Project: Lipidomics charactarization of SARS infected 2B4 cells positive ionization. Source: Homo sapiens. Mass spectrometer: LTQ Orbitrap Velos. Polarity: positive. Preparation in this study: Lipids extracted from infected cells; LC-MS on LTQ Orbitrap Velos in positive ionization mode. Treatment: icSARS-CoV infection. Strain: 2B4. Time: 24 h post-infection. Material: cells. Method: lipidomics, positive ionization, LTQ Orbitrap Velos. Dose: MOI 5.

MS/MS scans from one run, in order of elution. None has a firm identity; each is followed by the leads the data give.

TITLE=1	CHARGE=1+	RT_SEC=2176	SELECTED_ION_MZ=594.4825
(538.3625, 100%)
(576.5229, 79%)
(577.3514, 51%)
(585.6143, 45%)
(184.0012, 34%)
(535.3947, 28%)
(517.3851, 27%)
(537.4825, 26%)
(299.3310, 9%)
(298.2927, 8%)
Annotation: The ion is C32H69NO6P+. This scan alone may not settle the call. Some main peaks are unassigned, so the spectrum may be mixed.

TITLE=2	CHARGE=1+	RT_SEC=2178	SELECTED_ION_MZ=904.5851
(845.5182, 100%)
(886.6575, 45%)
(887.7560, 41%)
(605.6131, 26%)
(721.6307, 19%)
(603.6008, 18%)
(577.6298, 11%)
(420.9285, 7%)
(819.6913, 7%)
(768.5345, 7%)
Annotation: Best ion formula, uncertain: C47H87NO13P+.

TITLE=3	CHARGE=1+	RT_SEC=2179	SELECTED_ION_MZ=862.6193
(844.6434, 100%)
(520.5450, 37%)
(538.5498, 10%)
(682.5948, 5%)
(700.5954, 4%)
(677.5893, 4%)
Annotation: Best ion formula, uncertain: C46H88NO13+. This scan alone may not settle the call. Some main peaks are unassigned, so the spectrum may be mixed.

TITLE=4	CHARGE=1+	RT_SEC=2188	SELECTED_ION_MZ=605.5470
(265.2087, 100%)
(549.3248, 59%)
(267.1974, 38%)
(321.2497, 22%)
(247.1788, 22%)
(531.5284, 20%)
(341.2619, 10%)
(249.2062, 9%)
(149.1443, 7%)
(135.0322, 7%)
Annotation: The ion is C39H73O4+. This scan alone may not settle the call.

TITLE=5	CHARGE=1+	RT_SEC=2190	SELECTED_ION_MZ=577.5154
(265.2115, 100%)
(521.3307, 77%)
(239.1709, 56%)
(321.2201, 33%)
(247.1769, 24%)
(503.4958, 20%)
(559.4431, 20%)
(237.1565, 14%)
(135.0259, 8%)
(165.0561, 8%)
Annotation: Best ion formula, uncertain: C37H69O4+. This scan alone may not settle the call. Some main peaks are unassigned, so the spectrum may be mixed.

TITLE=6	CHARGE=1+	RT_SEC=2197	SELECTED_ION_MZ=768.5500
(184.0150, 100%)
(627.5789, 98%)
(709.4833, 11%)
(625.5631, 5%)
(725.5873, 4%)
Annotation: Best ion formula, uncertain: C43H79NO8P+.

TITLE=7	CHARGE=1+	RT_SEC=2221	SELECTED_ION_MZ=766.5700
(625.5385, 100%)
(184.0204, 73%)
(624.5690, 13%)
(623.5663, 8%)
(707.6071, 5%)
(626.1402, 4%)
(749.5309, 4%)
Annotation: Best ion formula, uncertain: C44H81NO7P+. This scan alone may not settle the call.

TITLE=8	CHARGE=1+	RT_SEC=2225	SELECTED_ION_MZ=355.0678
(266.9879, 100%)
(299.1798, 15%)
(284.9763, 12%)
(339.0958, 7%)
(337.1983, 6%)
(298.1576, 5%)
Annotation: Likely siloxane background ion. This scan alone may not settle the call. Estimated probability 0.93.

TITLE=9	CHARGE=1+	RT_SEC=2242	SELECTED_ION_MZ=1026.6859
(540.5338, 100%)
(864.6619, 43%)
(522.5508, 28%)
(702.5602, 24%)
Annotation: Best ion formula, uncertain: C52H100NO18+. This scan alone may not settle the call. Some main peaks are unassigned, so the spectrum may be mixed.

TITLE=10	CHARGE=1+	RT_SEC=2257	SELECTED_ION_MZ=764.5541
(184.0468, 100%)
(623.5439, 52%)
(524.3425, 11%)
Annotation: Best ion formula, uncertain: C44H79NO7P+.

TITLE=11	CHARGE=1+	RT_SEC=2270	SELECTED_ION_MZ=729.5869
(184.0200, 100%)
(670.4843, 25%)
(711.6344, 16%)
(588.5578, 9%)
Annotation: Best ion formula, uncertain: C41H82N2O6P+. This scan alone may not settle the call.

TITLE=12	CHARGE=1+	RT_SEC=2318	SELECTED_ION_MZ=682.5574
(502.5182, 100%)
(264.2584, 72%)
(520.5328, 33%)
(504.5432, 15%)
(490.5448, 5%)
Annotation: Likely inorganic or metal-containing ion. Estimated probability 0.80.

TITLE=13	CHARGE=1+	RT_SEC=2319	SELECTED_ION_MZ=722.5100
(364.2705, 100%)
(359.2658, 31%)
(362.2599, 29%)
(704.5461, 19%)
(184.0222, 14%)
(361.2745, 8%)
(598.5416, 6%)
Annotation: The ion is C41H73NO7P+. This scan alone may not settle the call.

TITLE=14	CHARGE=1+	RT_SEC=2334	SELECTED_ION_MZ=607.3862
(439.2012, 100%) = C26H32O4P+
(495.2630, 88%) = C30H40O4P+
(383.1385, 29%) = C22H24O4P+
(551.3261, 11%) = C34H48O4P+ loss of C4H8
(95.0852, 4%) = C7H11+
Annotation: Ion C38H56O4P+, likely [M+H]+ of C38H55O4P; structure open. Likely class: Organic phosphoric acids and derivatives. Estimated probability 0.87.
Structure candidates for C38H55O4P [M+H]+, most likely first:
CC(C)(C)c1ccc(OP(=O)(Oc2ccc(C(C)(C)C)cc2C(C)(C)C)Oc2ccc(C(C)(C)C)cc2C(C)(C)C)cc1 (in silico): 0.16
(2-tert-butylphenyl) bis(2,4-ditert-butylphenyl) phosphate, CC(C)(C)c1ccc(OP(=O)(Oc2ccccc2C(C)(C)C)Oc2ccc(C(C)(C)C)cc2C(C)(C)C)c(C(C)(C)C)c1: 0.04
other: 0.80

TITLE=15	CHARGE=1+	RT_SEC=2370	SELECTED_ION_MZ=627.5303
(341.3029, 100%) = C21H41O3+
(515.3254, 95%)
(95.0851, 37%) = C7H11+
(571.3875, 28%)
(119.0850, 25%) = C9H11+
(109.1006, 23%) = C8H13+
(627.5296, 22%) = C41H71O4+ precursor
(91.0539, 21%) = C7H7+
(203.1784, 18%) = C15H23+
(459.2627, 18%)
Annotation: Best ion formula, uncertain: C41H71O4+. Estimated probability 0.65.
